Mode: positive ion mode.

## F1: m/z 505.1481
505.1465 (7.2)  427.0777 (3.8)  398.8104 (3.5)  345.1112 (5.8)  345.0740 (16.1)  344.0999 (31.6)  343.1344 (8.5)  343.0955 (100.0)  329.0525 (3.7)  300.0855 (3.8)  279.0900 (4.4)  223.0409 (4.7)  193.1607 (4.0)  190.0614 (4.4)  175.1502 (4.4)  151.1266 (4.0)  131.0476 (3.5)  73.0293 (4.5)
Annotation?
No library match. Ranked ion formulas (unconfirmed): C20H29N2O11S+, score 0.11. Precursor loses C6H10O5 to 343.0955. Retention time: 11.2 min.

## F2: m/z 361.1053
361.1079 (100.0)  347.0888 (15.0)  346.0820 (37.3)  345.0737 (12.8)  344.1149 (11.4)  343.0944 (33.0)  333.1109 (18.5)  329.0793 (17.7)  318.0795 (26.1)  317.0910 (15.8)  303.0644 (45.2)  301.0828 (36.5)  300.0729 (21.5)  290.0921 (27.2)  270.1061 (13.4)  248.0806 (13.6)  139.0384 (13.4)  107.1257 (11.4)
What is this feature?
Ion formula C22H17O5+; adduct and structure open. Retention time: 11.3 min.

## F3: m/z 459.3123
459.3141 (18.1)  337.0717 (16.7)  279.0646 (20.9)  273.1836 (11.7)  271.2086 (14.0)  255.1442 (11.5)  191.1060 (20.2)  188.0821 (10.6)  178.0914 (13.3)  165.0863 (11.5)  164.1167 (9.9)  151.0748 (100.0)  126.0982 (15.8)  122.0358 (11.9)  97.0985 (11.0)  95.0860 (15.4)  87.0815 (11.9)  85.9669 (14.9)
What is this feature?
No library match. No formula scored well. Fragments with one fitting formula: 95.0860 C7H11+. Retention time: 11.3 min.

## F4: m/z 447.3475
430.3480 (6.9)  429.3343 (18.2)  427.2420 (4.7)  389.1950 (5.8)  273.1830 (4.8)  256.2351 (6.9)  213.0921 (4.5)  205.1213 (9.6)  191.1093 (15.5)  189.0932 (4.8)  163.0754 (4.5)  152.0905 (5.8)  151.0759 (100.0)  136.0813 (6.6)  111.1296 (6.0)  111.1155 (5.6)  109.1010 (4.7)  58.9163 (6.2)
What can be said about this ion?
C28H47O4+; most likely C28H46O4 as [M+H]+. No structure assigned. This scan alone may not settle the call. Retention time: 11.3 min.
Annotated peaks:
  429.3343: C28H45O3+ (H2O lost)
  273.1830: C18H25O2+
  205.1213: C13H17O2+
  163.0754: C10H11O2+
  151.0759: C9H11O2+
  109.1010: C8H13+
Structure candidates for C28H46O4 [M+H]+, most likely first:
  13'-Carboxy-gamma-tocopherol, Cc1c(O)cc2c(c1C)OC(C)(CCCC(C)CCCC(C)CCCC(C)C(=O)O)CC2 0.15
  COc1cc(C)c2c(c1)CCC(C)(CCCC(C)CCCC(C)CCCC(C)C(=O)O)O2 0.05
  none of these 0.80

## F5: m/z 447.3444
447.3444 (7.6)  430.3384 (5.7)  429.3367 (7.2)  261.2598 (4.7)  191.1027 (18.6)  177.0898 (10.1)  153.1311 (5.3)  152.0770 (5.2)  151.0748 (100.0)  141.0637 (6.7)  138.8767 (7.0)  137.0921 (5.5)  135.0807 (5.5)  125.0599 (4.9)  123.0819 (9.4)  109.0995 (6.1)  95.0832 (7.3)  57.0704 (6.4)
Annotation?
C28H47O4+; most likely C28H46O4 as [M+H]+. No structure assigned. Likely class: Prenol lipids. Retention time: 11.3 min.
Annotated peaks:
  429.3367: C28H45O3+ (H2O lost)
  177.0898: C11H13O2+
  151.0748: C9H11O2+
  135.0807: C9H11O+
  125.0599: C7H9O2+
  57.0704: C4H9+
Structure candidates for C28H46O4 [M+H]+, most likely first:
  13'-Carboxy-gamma-tocopherol, Cc1c(O)cc2c(c1C)OC(C)(CCCC(C)CCCC(C)CCCC(C)C(=O)O)CC2 0.17
  COc1cc(C)c2c(c1)CCC(C)(CCCC(C)CCCC(C)CCCC(C)C(=O)O)O2 0.06
  none of these 0.77

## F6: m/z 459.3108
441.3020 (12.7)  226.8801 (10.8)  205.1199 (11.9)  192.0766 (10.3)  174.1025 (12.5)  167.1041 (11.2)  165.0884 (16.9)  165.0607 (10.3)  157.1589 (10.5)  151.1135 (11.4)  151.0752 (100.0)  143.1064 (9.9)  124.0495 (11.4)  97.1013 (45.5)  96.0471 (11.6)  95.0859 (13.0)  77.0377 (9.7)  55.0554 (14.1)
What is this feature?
Tentative composition C28H43O5+. This scan alone may not settle the call. Retention time: 11.3 min.
Annotated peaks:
  174.1025: C12H14O+•
  157.1589: C10H21O+
  151.0752: C9H11O2+
  143.1064: C8H15O2+
  97.1013: C7H13+
  95.0859: C7H11+
  77.0377: C6H5+

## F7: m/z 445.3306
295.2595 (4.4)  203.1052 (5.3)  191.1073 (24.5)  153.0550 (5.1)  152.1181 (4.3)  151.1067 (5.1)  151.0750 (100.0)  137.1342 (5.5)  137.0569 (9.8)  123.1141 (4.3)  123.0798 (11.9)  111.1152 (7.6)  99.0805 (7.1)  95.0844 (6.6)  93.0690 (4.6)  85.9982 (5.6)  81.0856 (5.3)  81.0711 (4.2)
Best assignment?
Tentative composition C28H45O4+. Retention time: 11.4 min.
Annotated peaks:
  203.1052: C13H15O2+
  153.0550: C8H9O3+
  151.0750: C9H11O2+
  123.0798: C8H11O+
  99.0805: C6H11O+
  95.0844: C7H11+
  93.0690: C7H9+

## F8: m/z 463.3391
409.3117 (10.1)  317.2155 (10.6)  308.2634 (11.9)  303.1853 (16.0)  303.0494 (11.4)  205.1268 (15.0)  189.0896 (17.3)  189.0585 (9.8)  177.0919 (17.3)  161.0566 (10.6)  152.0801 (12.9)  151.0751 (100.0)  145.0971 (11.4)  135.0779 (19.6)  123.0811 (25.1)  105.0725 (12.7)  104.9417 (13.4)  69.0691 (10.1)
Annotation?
Tentative composition C28H47O5+. Retention time: 11.4 min.

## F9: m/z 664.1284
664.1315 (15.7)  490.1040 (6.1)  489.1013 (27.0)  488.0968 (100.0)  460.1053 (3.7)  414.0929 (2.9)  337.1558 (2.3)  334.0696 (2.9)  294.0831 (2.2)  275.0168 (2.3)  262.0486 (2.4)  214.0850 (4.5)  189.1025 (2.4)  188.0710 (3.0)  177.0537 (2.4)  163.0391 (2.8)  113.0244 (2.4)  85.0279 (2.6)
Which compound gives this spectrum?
Tentative composition C32H26NO15+. Retention time: 11.4 min.
Annotated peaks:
  664.1315: precursor
  488.0968: C26H18NO9+
  214.0850: C13H12NO2+

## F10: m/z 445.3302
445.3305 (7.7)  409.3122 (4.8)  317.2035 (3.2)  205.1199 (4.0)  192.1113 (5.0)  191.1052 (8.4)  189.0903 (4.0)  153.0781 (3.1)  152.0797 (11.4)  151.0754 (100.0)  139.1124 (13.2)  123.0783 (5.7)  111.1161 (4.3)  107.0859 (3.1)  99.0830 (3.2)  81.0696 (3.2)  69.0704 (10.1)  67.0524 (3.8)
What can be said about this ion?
Ion formula C28H45O4+; adduct and structure open. This scan alone may not settle the call. Retention time: 11.4 min.
Annotated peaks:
  445.3305: precursor
  189.0903: C12H13O2+
  151.0754: C9H11O2+
  139.1124: C9H15O+
  111.1161: C8H15+
  69.0704: C5H9+

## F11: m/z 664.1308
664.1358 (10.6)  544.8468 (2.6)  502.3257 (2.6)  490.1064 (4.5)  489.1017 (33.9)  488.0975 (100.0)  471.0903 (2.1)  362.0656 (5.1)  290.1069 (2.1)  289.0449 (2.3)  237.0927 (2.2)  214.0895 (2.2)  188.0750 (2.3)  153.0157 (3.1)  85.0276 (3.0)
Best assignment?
Tentative composition C32H26NO15+. Retention time: 11.4 min.
Annotated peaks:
  664.1358: precursor
  488.0975: C26H18NO9+
  362.0656: C20H12NO6+

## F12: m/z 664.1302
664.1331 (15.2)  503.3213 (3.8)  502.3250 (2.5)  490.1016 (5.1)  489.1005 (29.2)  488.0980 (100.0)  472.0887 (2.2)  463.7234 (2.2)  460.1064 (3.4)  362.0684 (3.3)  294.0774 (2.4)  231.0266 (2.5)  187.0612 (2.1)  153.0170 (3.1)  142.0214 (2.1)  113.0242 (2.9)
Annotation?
Tentative composition C32H26NO15+. Retention time: 11.4 min.
Annotated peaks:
  664.1331: precursor
  488.0980: C26H18NO9+

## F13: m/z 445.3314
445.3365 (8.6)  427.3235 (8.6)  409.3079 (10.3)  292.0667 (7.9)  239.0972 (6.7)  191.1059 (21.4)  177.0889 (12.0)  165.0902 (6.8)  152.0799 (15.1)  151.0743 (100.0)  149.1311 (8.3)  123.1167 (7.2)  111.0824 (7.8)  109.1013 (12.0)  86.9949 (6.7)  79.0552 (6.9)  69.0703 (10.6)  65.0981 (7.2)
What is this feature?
Ion formula C28H45O4+; adduct and structure open. This scan alone may not settle the call. Retention time: 11.6 min.
Annotated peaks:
  409.3079: C28H41O2+ (2 H2O lost)
  191.1059: C12H15O2+
  165.0902: C10H13O2+
  151.0743: C9H11O2+
  123.1167: C9H15+
  109.1013: C8H13+
  69.0703: C5H9+

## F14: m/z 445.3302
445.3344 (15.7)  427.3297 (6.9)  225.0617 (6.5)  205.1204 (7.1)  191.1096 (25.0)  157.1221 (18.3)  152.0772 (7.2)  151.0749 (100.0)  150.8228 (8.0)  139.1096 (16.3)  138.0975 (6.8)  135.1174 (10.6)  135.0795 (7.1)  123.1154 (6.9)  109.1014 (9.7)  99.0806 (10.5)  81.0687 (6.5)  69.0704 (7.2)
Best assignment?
Tentative composition C28H45O4+. Likely class: Prenol lipids. Retention time: 11.6 min.
Annotated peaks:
  445.3344: precursor
  157.1221: C9H17O2+
  151.0749: C9H11O2+
  135.1174: C10H15+
  135.0795: C9H11O+
  109.1014: C8H13+
  99.0806: C6H11O+
  81.0687: C6H9+
  69.0704: C5H9+

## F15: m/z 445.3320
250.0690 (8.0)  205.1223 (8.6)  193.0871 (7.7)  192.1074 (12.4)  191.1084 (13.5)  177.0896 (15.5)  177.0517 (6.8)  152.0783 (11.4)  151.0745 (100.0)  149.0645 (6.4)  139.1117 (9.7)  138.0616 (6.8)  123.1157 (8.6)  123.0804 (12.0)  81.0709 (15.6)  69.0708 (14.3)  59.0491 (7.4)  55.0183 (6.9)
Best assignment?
Ion formula C28H45O4+; adduct and structure open. This scan alone may not settle the call. Retention time: 11.6 min.
Annotated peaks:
  205.1223: C13H17O2+
  151.0745: C9H11O2+
  139.1117: C9H15O+
  123.1157: C9H15+
  123.0804: C8H11O+
  59.0491: C3H7O+
  55.0183: C3H3O+

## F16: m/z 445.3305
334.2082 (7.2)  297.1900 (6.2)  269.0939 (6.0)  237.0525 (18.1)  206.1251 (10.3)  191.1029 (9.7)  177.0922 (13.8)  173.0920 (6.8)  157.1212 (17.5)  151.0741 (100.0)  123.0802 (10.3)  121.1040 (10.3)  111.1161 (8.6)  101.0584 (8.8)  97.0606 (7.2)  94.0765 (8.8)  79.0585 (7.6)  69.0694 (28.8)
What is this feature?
Tentative composition C28H45O4+. Retention time: 11.6 min.
Annotated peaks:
  157.1212: C9H17O2+
  151.0741: C9H11O2+
  123.0802: C8H11O+
  111.1161: C8H15+
  69.0694: C5H9+

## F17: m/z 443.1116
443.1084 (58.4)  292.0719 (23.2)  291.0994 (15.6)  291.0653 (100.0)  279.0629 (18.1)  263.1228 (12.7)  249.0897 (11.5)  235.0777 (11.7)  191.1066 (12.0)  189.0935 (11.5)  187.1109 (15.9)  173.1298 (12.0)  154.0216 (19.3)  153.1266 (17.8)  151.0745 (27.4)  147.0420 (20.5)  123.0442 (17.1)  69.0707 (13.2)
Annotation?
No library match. No formula scored well. Fragments with one fitting formula: 123.0442 C7H7O2+. Retention time: 11.8 min.

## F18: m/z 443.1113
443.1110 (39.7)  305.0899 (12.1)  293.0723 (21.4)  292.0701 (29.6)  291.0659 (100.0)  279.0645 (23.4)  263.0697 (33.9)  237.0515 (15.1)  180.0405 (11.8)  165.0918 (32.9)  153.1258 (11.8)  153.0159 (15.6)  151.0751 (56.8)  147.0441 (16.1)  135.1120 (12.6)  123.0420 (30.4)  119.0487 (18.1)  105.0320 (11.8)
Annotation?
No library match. Ranked ion formulas (unconfirmed): C19H19N6O5S+, score 0.14. Fragments with one fitting formula: 135.1120 C5H15N2O2+. Retention time: 11.8 min.

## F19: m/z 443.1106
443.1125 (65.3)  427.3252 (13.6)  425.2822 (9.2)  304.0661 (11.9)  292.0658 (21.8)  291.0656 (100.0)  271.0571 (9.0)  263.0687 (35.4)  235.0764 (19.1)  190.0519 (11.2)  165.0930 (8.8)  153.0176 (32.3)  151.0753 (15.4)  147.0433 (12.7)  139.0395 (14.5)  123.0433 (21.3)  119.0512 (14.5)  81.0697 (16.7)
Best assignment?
Tentative composition C26H19O7+. Retention time: 11.8 min.
Annotated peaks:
  443.1125: precursor
  291.0656: C18H11O4+
  263.0687: C17H11O3+
  153.0176: C7H5O4+
  147.0433: C9H7O2+
  139.0395: C7H7O3+
  123.0433: C7H7O2+
  81.0697: C6H9+
Structure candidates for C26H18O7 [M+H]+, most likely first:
  COc1cc(C2CC(=O)Oc3ccc4c(=O)c(-c5ccccc5)coc4c32)cc2c1OCO2 0.15
  none of these 0.85

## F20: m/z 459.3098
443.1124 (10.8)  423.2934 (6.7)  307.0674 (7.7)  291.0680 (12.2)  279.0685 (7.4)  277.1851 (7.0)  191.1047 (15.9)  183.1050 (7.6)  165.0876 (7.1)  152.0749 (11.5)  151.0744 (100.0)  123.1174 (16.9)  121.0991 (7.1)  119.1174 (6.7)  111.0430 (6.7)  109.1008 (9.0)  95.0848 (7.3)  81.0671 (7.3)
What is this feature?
Tentative composition C28H43O5+. Retention time: 11.8 min.
Annotated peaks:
  151.0744: C9H11O2+
  123.1174: C9H15+
  111.0430: C6H7O2+
  109.1008: C8H13+
  95.0848: C7H11+

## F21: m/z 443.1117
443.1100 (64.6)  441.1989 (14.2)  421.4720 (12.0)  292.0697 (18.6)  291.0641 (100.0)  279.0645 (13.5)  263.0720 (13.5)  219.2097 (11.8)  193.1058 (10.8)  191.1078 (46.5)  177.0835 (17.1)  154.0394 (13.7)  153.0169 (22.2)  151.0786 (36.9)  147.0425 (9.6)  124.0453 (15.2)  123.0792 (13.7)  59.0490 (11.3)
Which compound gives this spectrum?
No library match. No formula scored well. Fragments with one fitting formula: 59.0490 C3H7O+. Retention time: 11.8 min.

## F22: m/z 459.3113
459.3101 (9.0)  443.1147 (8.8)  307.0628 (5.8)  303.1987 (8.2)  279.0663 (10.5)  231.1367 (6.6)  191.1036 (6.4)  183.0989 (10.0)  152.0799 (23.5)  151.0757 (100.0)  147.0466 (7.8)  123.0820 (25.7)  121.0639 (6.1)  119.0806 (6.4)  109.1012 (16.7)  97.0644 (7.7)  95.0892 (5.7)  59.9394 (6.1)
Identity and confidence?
Ion formula C28H43O5+; adduct and structure open. This scan alone may not settle the call. Retention time: 11.8 min.
Annotated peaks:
  459.3101: precursor
  231.1367: C15H19O2+
  151.0757: C9H11O2+
  121.0639: C8H9O+
  109.1012: C8H13+
  97.0644: C6H9O+

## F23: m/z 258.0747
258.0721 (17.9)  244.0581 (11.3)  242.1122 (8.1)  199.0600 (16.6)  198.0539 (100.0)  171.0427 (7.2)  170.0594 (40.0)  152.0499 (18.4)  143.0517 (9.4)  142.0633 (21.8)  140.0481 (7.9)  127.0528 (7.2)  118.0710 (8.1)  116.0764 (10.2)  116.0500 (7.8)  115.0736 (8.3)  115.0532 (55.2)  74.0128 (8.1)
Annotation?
C14H12NO4+; most likely C14H11NO4 as [M+H]+. No structure assigned. This scan alone may not settle the call. Retention time: 11.9 min.
Annotated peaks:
  198.0539: C12H8NO2+ (C2H4O2 lost)
  171.0427: C11H7O2+ (C3H5NO2 lost)
  170.0594: C11H8NO+ (C3H4O3 lost)
  152.0499: C11H6N+
  116.0500: C8H6N+
  115.0532: C9H7+

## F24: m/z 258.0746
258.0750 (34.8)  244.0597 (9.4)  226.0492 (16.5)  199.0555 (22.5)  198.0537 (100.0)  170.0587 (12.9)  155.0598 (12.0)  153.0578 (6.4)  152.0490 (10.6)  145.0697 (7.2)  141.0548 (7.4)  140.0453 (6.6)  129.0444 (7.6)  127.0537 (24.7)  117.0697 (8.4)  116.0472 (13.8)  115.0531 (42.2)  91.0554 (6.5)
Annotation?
C14H12NO4+; most likely C14H11NO4 as [M+H]+. No structure assigned. Retention time: 11.9 min.
Annotated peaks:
  258.0750: precursor
  244.0597: C13H10NO4+ (CH2 lost)
  226.0492: C13H8NO3+ (CH4O lost)
  198.0537: C12H8NO2+ (C2H4O2 lost)
  170.0587: C11H8NO+ (C3H4O3 lost)
  152.0490: C11H6N+
  127.0537: C10H7+
  117.0697: C9H9+
  115.0531: C9H7+

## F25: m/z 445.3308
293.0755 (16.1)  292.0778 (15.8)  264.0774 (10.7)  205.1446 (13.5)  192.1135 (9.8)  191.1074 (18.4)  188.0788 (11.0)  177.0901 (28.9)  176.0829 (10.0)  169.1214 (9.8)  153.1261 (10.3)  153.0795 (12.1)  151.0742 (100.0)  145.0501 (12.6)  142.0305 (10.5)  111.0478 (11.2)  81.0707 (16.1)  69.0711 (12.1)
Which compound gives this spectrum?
Tentative composition C28H45O4+. Retention time: 11.9 min.
Annotated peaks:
  177.0901: C11H13O2+
  176.0829: C11H12O2+•
  169.1214: C10H17O2+
  153.1261: C10H17O+
  151.0742: C9H11O2+
  145.0501: C6H9O4+
  81.0707: C6H9+

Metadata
Source: Nepenthes x ventrata
MS platform: Bruker Daltonics maXis series
Sample metadata: time: 72 h; method: concentrated injection, positive mode; extract: polar (methanol buffer); material: leaf blade; treatment: untreated (no prey)
Title: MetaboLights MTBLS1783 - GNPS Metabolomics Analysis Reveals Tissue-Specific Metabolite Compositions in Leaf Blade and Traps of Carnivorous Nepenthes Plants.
